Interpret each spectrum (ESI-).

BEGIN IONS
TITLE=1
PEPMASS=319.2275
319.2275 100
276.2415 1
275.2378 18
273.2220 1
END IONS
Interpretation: The ion is C20H31O3-. Collision energy 27.5.

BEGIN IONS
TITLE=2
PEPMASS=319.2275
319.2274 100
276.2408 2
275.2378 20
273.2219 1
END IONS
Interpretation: The ion is C20H31O3-. Collision energy 27.5.

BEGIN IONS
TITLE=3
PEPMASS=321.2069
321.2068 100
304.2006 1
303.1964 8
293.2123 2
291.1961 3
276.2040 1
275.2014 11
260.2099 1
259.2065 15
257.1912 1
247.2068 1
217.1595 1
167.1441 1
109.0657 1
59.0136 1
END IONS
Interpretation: The ion is C19H29O4-. Collision energy 27.5.

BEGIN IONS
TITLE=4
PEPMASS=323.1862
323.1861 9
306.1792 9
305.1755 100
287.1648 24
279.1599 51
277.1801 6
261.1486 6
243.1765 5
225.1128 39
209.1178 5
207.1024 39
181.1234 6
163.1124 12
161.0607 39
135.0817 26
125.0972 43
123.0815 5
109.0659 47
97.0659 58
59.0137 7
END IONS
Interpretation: The ion is C18H27O5-. Collision energy 27.5.
Peak formulas, by exact mass: 59.0137 C2H3O2- | 97.0659 C6H9O- | 109.0659 C7H9O- | 123.0815 C8H11O- | 125.0972 C8H13O- | 135.0817 C9H11O- | 161.0607 C10H9O2- | 163.1124 C11H15O- | 181.1234 C11H17O2- | 207.1024 C12H15O3- | 243.1765 C17H23O- (loss of CH4O4) | 323.1861 precursor

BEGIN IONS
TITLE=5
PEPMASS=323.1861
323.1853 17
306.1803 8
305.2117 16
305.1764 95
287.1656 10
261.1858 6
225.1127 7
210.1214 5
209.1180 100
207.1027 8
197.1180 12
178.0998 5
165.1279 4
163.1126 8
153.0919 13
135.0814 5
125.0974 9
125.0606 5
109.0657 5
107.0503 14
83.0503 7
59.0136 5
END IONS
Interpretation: The ion is C18H27O5-. Collision energy 27.5.

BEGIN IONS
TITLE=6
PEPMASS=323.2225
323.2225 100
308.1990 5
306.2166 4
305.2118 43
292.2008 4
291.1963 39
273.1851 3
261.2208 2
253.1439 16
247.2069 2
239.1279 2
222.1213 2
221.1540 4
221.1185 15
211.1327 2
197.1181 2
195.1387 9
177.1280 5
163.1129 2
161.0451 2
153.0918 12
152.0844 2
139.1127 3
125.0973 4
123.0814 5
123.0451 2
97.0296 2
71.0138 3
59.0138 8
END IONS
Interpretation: The ion is C19H31O4-. Collision energy 27.5.

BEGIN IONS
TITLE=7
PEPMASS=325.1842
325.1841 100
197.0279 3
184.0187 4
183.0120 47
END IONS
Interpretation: [M-H]- of C18H30O3S; a weak lead is 4-dodecan-6-ylbenzenesulfonic acid, CCCCCCC(CCCCC)c1ccc(S(=O)(=O)O)cc1 or something close to it. Likely class: Benzene and substituted derivatives. Collision energy 27.5.
Peak formulas, by exact mass: 183.0120 C8H7O3S- | 197.0279 C9H9O3S- | 325.1841 precursor
Chance of each structure for C18H30O3S [M-H]-: 4-dodecan-3-ylbenzenesulfonic acid, CCCCCCCCCC(CC)c1ccc(S(=O)(=O)O)cc1, p=30% | 4-dodecan-2-ylbenzenesulfonic acid, CCCCCCCCCCC(C)c1ccc(S(=O)(=O)O)cc1, p=9% | 4-dodecan-6-ylbenzenesulfonic acid, CCCCCCC(CCCCC)c1ccc(S(=O)(=O)O)cc1, p=3% | 4-(4,6,8-trimethylnonan-3-yl)benzenesulfonic acid, CCC(c1ccc(S(=O)(=O)O)cc1)C(C)CC(C)CC(C)C, p=3% | other, p=55%

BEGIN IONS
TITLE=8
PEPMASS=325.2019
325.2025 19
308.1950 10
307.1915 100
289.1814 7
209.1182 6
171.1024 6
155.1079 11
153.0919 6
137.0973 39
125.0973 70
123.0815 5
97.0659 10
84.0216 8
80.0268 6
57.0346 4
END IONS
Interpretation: C18H29O5-; most likely C18H30O5 as [M-H]-. No structure assigned. Collision energy 27.5.
Peak formulas, by exact mass: 57.0346 C3H5O- | 97.0659 C6H9O- | 123.0815 C8H11O- | 125.0973 C8H13O- | 137.0973 C9H13O- | 153.0919 C9H13O2- | 155.1079 C9H15O2- | 171.1024 C9H15O3- | 209.1182 C12H17O3- | 289.1814 C18H25O3- (loss of 2 H2O) | 325.2025 precursor

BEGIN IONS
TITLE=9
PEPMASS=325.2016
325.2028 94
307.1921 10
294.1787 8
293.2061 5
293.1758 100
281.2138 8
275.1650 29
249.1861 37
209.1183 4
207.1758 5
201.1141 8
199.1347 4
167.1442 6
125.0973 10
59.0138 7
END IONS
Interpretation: C18H29O5-; most likely C18H30O5 as [M-H]-. No structure assigned. Collision energy 27.5.

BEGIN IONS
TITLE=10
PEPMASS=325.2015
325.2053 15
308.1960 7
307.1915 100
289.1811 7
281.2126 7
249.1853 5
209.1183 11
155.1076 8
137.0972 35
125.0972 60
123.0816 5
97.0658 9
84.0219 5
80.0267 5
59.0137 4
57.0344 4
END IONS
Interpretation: C18H29O5-; most likely C18H30O5 as [M-H]-. No structure assigned. Likely class: Fatty Acyls. Collision energy 27.5.
Peak formulas, by exact mass: 57.0344 C3H5O- | 59.0137 C2H3O2- | 97.0658 C6H9O- | 123.0816 C8H11O- | 125.0972 C8H13O- | 137.0972 C9H13O- | 155.1076 C9H15O2- | 209.1183 C12H17O3- | 281.2126 C17H29O3- (loss of CO2) | 289.1811 C18H25O3- (loss of 2 H2O) | 325.2053 precursor

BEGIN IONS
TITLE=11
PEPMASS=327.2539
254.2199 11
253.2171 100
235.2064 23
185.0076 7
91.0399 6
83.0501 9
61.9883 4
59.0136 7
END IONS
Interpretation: By mass alone: 91.0399 C3H7O3-, 83.0501 C5H7O-, 59.0136 C2H3O2-. Collision energy 27.5.

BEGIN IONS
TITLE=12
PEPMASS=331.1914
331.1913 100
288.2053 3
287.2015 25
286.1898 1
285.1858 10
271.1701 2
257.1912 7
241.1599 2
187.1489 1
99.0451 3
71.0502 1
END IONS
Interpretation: The ion is C20H27O4-. Collision energy 27.5.

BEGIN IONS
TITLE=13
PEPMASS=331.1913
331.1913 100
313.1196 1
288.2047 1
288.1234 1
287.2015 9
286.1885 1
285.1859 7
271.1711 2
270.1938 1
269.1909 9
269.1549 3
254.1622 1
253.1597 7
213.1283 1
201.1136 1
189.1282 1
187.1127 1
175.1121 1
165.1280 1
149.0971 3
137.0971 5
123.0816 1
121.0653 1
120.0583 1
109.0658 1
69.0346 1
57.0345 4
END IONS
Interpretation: The ion is C20H27O4-. Collision energy 27.5.

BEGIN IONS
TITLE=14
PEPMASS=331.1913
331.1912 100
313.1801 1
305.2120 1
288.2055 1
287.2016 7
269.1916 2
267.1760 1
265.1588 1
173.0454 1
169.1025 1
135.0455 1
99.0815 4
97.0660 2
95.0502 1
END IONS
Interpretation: The ion is C20H27O4-. Collision energy 27.5.

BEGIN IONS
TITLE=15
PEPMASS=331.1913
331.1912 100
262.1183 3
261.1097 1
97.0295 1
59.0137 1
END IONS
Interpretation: The ion is C20H27O4-. Collision energy 27.5.

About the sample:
Study organism: Canna indica
MS platform: Q Exactive
Title: Reference metabolome of Canna indica, several tissues, redundant spectra removed
